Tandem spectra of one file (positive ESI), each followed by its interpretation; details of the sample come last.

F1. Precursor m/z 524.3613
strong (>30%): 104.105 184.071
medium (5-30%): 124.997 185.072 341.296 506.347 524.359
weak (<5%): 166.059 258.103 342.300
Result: Composition C26H53NO7P+; not identified further. What was isolated is the M+2 isotope of that ion. Elutes at 567 s.

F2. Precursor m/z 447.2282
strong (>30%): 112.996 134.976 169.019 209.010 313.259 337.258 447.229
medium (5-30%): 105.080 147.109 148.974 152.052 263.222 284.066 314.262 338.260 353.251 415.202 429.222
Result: Neutral losses: CH4O to 415.202. Elutes at 572 s.

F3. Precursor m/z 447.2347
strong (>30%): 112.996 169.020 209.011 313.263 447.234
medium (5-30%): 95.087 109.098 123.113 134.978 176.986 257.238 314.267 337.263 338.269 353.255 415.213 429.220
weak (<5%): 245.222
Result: Unassigned. Elutes at 574 s.

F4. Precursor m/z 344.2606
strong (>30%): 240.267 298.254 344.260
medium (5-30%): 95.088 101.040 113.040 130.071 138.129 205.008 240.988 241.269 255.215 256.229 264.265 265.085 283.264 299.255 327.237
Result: Ion formula probably C19H38NO2S+. This scan alone may not settle the call. Elutes at 576 s.
Assigned peaks: 240.267: C16H34N+; 255.215: C16H31S+ (loss of C3H7NO2); 283.264: C18H35O2+ (loss of CH3NS); 298.254: C18H36NS+ (loss of CH2O2); 344.260: C19H38NO2S+ (precursor)

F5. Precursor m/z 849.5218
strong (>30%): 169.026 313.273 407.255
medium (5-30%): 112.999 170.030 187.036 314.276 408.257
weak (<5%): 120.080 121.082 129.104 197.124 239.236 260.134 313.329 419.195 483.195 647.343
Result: Ion formula probably C40H83O14P2+. Elutes at 577 s.
Assigned peaks: 112.999: CH6O4P+; 169.026: C4H10O5P+; 187.036: C4H12O6P+; 239.236: C16H31O+; 313.273: C19H37O3+

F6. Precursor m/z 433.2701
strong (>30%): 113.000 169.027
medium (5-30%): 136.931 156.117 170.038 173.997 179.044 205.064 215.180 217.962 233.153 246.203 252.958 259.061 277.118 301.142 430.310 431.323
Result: Ion formula probably C22H42O6P+. This scan alone may not settle the call. Elutes at 580 s.

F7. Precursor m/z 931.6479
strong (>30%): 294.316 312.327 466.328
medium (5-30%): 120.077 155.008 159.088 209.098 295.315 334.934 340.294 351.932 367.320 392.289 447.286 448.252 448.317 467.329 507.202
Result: Ion formula probably C46H97N2O12P2+. Another ion of the same compound would help confirm this. Elutes at 581 s.
Assigned peaks: 155.008: C5H3N2O4+; 294.316: C20H40N+; 312.327: C20H42NO+; 367.320: C23H43O3+; 392.289: C20H43NO4P+; 448.317: C23H47NO5P+

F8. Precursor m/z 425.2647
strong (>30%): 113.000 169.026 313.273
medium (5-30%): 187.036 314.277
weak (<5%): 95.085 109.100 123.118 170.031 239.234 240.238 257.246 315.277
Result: [M+H]+ of C20H41O7P; a weak lead is CCCCCCCCCCCCCCCC(=O)OCC(O)COP(=O)(O)OC or something close to it. Elutes at 584 s.
Candidates for C20H41O7P [M+H]+, with the chance of each: CCCCCCCCCCCCCCCC(=O)OCC(O)COP(=O)(O)OC: 62%; CCCCCCCCCCCCCCCC(=O)OC(CO)COP(=O)(O)OC (in silico): 5%; other: 33%
Assigned peaks: 95.085: C7H11+; 109.100: C8H13+; 113.000: CH6O4P+; 169.026: C4H10O5P+; 187.036: C4H12O6P+; 257.246: C16H33O2+; 313.273: C19H37O3+

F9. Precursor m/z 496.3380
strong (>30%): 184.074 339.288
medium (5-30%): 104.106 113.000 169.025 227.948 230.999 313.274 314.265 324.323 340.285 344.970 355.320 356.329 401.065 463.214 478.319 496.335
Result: Ion formula probably C24H51NO7P+. Class: Glycerophospholipids. Elutes at 585 s.
Assigned peaks: 113.000: CH6O4P+; 169.025: C4H10O5P+; 313.274: C19H37O3+; 339.288: C21H39O3+; 340.285: C20H38NO3+; 355.320: C22H43O3+; 496.335: C24H51NO7P+ (precursor)

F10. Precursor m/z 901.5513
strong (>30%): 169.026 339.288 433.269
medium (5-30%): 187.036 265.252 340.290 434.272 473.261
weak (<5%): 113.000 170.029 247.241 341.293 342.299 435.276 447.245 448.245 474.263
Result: Ion formula probably C44H87O14P2+. Another ion of the same compound would help confirm this. Elutes at 590 s.
Assigned peaks: 113.000: CH6O4P+; 169.026: C4H10O5P+; 187.036: C4H12O6P+; 265.252: C18H33O+; 339.288: C21H39O3+; 433.269: C22H42O6P+

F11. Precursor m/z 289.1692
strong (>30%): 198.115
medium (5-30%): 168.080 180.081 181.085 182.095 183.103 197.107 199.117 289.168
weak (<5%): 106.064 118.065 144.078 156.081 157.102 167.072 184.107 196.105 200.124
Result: [M+H]+ of C20H20N2; best candidate, uncertain: DTPD, Cc1ccccc1Nc1ccc(Nc2ccccc2C)cc1. Class: Benzene and substituted derivatives. Elutes at 594 s.
Candidates for C20H20N2 [M+H]+, with the chance of each: DTPD, Cc1ccccc1Nc1ccc(Nc2ccccc2C)cc1: 66%; 1-N,4-N-bis(4-methylphenyl)benzene-1,4-diamine, Cc1ccc(Nc2ccc(Nc3ccc(C)cc3)cc2)cc1: 8%; 1-N,4-N-bis(3-methylphenyl)benzene-1,4-diamine, Cc1cccc(Nc2ccc(Nc3cccc(C)c3)cc2)c1: 3%; other: 23%
Assigned peaks: 168.080: C12H10N+; 180.081: C13H10N+; 182.095: C13H12N+; 183.103: C13H13N+•; 197.107: C13H13N2+ (loss of C7H8); 198.115: C13H14N2+•; 289.168: C20H21N2+ (precursor)

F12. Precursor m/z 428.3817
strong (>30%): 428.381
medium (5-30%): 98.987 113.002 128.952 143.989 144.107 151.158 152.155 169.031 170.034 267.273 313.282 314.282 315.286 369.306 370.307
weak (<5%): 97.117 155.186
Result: Neutral losses: C3H9N to 369.306. Elutes at 596 s.

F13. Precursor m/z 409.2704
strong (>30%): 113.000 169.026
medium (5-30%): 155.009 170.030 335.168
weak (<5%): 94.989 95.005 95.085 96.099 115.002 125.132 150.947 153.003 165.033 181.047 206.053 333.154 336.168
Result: Ranked ion formulas (unconfirmed): C20H42O6P+, score 0.34. Elutes at 607 s.

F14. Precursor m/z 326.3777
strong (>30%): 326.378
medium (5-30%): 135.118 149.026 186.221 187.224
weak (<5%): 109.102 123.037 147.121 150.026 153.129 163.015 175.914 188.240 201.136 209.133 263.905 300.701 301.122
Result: [M]+ of C22H48N; a weak lead is Didecyl-dimethylammonium, CCCCCCCCCC[N+](C)(C)CCCCCCCCCC or something close to it. Elutes at 611 s.

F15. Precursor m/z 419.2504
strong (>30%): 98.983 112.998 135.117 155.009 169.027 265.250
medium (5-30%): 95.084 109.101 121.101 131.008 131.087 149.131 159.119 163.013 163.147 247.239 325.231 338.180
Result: By mass alone: 135.117 C10H15+, 121.101 C9H13+, 109.101 C8H13+. Elutes at 612 s.

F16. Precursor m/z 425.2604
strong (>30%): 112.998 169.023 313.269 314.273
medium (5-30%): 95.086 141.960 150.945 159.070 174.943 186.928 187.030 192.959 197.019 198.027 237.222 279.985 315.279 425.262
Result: By mass alone: 169.023 C6H5N2O4+, 95.086 C7H11+. Elutes at 614 s.

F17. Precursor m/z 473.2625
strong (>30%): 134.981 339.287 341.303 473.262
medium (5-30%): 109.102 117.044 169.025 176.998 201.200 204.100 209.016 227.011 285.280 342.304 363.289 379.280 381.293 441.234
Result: Ion C22H43NaO7P+, likely [M+Na]+ of C22H43O7P; structure open. This scan alone may not settle the call. Elutes at 616 s.
Candidates for C22H43O7P [M+Na]+, with the chance of each: CCCCCCCCC=CCCCCCCCC(=O)OCC(O)COP(=O)(O)OC: 45%; CCCCCCCCC=CCCCCCCCC(=O)OC(CO)COP(=O)(O)OC: 5%; (2-methoxy-3-phosphonooxypropyl) (Z)-octadec-9-enoate, CCCCCCCCC=CCCCCCCCC(=O)OCC(COP(=O)(O)O)OC: 3%; other: 47%
Assigned peaks: 109.102: C8H13+; 134.981: CH5NaO4P+; 285.280: C18H37O2+; 341.303: C21H41O3+; 379.280: C21H40NaO4+ (loss of CH3O3P); 473.262: C22H43NaO7P+ (precursor)

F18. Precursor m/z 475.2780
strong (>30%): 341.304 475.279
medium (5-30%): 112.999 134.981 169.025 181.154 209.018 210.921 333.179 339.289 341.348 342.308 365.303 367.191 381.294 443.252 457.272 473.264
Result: [M+Na]+ of C22H45O7P; a weak lead is CCCCCCCCCCCCCCCCCC(=O)OCC(O)COP(=O)(O)OC or something close to it. Class: Glycerophospholipids. Elutes at 619 s.
Candidates for C22H45O7P [M+Na]+, with the chance of each: CCCCCCCCCCCCCCCCCC(=O)OCC(O)COP(=O)(O)OC: 67%; CCCCCCCCCCCCCCCCCC(=O)OC(CO)COP(=O)(O)OC (in silico): 3%; other: 30%
Assigned peaks: 134.981: CH5NaO4P+; 209.018: C4H11NaO6P+; 333.179: C14H31NaO5P+; 341.304: C21H41O3+; 365.303: C21H42NaO3+; 443.252: C21H41NaO6P+ (loss of CH4O); 475.279: C22H45NaO7P+ (precursor)

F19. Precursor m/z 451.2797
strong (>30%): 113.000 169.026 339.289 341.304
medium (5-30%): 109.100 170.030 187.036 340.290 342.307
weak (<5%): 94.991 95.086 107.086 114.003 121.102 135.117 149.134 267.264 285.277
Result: [M+H]+ of C22H43O7P; a weak lead is CCCCCCCCC=CCCCCCCCC(=O)OCC(O)COP(=O)(O)OC or something close to it. Class: Glycerophospholipids. Elutes at 619 s.
Candidates for C22H43O7P [M+H]+, with the chance of each: CCCCCCCCC=CCCCCCCCC(=O)OCC(O)COP(=O)(O)OC: 52%; CCCCCCCCC=CCCCCCCCC(=O)OC(CO)COP(=O)(O)OC: 7%; other: 41%
Assigned peaks: 109.100: C8H13+; 113.000: CH6O4P+; 169.026: C4H10O5P+; 187.036: C4H12O6P+; 339.289: C21H39O3+; 341.304: C21H41O3+

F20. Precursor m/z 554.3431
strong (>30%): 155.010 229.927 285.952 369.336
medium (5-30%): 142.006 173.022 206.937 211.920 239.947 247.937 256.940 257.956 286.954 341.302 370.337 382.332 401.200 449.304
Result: Ion formula probably C26H53NO9P+. Elutes at 621 s.

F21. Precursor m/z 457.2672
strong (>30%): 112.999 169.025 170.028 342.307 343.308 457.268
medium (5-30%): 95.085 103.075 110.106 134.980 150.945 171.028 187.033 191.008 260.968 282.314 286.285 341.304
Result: Ion formula probably C22H43NaO6P+. Another ion of the same compound would help confirm this. Elutes at 622 s.

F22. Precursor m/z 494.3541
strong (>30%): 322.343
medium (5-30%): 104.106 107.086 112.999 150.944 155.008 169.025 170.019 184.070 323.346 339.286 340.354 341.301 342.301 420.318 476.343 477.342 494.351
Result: Neutral losses: H2O to 476.343. By mass alone: 107.086 C8H11+, 104.106 C5H14NO+. Elutes at 625 s.

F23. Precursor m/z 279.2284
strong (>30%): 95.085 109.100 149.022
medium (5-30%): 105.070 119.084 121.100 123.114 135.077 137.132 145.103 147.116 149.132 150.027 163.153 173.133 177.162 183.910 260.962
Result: Unassigned. Elutes at 625 s.

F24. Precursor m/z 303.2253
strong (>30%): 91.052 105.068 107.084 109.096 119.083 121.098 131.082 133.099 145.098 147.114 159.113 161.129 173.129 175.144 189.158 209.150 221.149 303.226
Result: No annotation. Elutes at 627 s.

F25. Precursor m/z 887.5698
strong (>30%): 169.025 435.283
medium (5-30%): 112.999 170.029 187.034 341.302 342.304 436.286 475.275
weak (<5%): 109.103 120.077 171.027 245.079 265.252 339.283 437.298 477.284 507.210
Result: A weak lead: PI 38:4, C47H83O13P, [M+H]+. This scan alone may not settle the call. Elutes at 631 s.
Assigned peaks: 112.999: CH6O4P+; 169.025: C4H10O5P+; 341.302: C21H41O3+

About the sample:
Source: Homo sapiens
Acquired on: maXis
Run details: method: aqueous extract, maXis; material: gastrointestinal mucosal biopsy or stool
Project: Human dataset
Accession: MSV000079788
